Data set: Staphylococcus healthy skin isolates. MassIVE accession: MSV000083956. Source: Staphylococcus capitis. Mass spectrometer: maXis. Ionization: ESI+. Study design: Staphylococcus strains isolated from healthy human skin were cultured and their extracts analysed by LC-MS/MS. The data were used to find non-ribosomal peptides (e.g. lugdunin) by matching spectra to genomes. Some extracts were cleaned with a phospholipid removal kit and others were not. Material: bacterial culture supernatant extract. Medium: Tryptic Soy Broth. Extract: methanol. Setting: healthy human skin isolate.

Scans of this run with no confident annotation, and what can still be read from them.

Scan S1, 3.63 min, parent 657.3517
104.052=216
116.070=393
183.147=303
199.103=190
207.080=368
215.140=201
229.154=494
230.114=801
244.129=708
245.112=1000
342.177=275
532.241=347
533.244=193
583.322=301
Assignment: Small ions: 116.070 C5H10NO2+.

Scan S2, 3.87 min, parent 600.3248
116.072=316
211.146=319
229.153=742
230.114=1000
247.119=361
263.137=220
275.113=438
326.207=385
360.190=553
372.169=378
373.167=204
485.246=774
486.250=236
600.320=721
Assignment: Small ions: 116.072 C5H10NO2+.

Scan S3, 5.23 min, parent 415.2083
91.054=79 "C7H7+"
101.049=66
116.067=141
119.028=95
119.086=1000 "C9H11+"
121.092=73
135.081=79 "C9H11O+"
170.987=113
253.998=71
280.120=79
281.143=115
332.959=67
354.170=81
415.210=89 "C22H32NaO6+ precursor"
Assignment: Best ion formula, uncertain: C22H32NaO6+. A better scan would help confirm this.

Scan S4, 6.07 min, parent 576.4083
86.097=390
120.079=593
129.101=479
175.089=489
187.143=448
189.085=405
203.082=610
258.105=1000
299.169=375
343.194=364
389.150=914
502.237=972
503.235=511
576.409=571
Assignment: Small ions: 86.097 C5H12N+. Possible markers: 86.097 (leucine or isoleucine immonium).
